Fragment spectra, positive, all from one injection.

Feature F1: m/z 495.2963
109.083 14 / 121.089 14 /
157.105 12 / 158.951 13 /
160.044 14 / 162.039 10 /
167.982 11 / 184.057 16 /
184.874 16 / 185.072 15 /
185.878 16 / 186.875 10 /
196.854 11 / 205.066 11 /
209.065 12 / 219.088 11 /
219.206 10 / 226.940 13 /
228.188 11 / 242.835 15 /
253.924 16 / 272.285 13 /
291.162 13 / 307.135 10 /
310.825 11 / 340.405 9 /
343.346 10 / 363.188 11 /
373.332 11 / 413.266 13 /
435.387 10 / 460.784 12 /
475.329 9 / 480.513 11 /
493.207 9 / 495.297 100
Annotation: Ion formula probably C31H40N2NaO2+. This ion alone may not settle the call. RT = 585 s

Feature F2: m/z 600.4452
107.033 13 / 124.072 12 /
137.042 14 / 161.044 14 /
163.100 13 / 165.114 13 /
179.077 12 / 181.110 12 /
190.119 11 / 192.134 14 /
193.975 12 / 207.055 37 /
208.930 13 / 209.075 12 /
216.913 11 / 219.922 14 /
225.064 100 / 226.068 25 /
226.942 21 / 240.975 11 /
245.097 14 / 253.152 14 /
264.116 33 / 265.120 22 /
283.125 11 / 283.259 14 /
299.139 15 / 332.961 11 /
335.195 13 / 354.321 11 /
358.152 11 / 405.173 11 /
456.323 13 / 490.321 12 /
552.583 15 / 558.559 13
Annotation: Ion formula probably C33H62NO8+. This scan alone may not settle the call. RT = 618 s

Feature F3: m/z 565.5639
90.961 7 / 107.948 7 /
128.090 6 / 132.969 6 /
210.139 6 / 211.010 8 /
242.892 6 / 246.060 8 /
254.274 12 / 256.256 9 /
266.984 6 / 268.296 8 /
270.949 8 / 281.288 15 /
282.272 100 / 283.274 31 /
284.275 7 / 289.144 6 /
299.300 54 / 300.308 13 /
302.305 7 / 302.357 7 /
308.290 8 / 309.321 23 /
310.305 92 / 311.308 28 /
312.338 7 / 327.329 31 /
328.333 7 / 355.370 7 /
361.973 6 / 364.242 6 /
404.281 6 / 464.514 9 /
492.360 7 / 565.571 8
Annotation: Ion formula probably C36H73N2O2+. Some main peaks are unassigned, so the spectrum may be mixed. RT = 629 s

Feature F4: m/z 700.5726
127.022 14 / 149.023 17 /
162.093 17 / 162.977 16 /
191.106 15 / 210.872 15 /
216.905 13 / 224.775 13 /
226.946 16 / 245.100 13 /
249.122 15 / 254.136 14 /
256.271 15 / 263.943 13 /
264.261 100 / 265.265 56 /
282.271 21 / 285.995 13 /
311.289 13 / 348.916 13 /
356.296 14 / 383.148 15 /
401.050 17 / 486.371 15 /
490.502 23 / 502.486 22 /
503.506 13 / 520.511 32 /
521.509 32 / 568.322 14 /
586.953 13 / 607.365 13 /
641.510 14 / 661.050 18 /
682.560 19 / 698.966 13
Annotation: Ion formula probably C40H78NO8+. Some main peaks are unassigned, so the spectrum may be mixed. RT = 652 s

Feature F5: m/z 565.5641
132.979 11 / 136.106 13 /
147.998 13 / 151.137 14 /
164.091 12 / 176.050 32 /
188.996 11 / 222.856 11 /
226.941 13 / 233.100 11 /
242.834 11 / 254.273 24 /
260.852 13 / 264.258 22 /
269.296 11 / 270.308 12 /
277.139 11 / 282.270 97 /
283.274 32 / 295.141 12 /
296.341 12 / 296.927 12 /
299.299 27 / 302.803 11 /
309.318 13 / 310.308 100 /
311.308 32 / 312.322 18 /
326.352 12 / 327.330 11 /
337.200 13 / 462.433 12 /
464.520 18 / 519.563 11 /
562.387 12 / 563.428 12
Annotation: Ion formula probably C36H73N2O2+. This scan alone may not settle the call. Some main peaks are unassigned, so the spectrum may be mixed. RT = 659 s

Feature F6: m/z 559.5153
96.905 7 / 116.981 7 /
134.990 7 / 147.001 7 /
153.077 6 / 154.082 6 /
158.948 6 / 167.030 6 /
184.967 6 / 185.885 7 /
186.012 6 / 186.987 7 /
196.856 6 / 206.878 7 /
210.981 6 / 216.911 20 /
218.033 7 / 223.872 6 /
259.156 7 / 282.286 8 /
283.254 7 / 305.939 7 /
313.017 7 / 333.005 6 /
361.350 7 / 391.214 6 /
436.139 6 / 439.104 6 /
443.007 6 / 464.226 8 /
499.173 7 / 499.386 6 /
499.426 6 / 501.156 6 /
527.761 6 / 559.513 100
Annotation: Ion formula probably C34H68N2NaO2+. This ion alone may not settle the call. RT = 667 s

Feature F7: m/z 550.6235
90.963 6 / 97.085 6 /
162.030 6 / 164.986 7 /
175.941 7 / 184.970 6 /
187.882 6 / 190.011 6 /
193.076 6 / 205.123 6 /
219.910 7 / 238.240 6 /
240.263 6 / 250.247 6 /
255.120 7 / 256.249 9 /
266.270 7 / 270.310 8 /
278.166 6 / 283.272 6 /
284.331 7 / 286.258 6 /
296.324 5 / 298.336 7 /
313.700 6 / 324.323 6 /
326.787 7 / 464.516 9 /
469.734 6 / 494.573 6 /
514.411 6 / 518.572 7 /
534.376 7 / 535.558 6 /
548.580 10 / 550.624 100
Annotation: Ion formula probably C38H80N+. This scan alone may not settle the call. RT = 686 s

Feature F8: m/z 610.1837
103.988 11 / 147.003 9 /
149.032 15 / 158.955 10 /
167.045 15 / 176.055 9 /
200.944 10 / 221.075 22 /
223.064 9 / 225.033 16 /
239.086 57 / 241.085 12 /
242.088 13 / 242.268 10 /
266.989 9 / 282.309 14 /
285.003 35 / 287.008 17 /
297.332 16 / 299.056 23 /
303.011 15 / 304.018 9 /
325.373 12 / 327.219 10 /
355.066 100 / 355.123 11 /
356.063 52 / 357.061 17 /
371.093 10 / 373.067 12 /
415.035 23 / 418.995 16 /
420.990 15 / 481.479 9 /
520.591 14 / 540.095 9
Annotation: Likely siloxane background ion. This scan alone may not settle the call. RT = 736 s

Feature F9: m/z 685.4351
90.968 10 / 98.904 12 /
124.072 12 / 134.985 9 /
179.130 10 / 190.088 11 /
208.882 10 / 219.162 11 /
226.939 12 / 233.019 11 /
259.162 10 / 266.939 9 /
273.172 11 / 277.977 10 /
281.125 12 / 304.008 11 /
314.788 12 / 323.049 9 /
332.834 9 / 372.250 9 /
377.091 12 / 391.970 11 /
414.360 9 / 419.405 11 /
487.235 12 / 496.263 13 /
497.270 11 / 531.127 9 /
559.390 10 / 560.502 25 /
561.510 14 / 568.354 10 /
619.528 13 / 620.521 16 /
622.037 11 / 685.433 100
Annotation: The ion is C42H63NaO4P+. This ion alone may not settle the call. RT = 751 s

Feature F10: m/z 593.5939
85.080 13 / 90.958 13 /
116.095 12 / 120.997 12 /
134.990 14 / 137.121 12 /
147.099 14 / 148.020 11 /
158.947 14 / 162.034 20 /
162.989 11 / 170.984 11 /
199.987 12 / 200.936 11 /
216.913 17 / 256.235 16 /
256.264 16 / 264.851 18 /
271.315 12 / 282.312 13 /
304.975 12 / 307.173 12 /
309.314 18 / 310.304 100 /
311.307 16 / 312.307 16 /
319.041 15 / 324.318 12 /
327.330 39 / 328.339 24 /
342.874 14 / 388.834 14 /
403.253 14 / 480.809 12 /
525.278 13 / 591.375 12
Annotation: Ion formula probably C38H77N2O2+. This scan alone may not settle the call. Some main peaks are unassigned, so the spectrum may be mixed. RT = 765 s

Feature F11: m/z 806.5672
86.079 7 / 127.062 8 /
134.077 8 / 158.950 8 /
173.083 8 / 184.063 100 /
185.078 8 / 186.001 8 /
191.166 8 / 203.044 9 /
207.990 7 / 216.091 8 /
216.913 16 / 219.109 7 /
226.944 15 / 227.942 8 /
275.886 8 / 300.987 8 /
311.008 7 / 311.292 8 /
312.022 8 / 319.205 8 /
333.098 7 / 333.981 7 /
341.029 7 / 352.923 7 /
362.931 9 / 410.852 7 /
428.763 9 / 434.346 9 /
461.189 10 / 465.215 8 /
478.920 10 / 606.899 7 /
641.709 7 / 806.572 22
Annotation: Ion formula probably C46H81NO8P+. This scan alone may not settle the call. Some main peaks are unassigned, so the spectrum may be mixed. RT = 791 s

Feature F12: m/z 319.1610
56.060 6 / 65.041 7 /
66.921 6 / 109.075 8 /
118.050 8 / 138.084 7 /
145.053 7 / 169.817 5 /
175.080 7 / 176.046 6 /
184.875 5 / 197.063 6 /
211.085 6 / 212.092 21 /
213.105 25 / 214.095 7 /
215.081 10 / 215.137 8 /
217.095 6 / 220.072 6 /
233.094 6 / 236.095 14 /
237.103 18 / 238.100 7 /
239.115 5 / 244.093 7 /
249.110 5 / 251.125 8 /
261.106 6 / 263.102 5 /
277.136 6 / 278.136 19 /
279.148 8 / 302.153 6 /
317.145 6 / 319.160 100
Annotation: Ion formula probably C18H21F2N2O+. RT = 792 s

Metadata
Organism: Homo sapiens
Instrument: maXis
Material: sputum
Method: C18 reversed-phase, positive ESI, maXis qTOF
Dataset: Cross Sectional CF Sputum Samples
Repository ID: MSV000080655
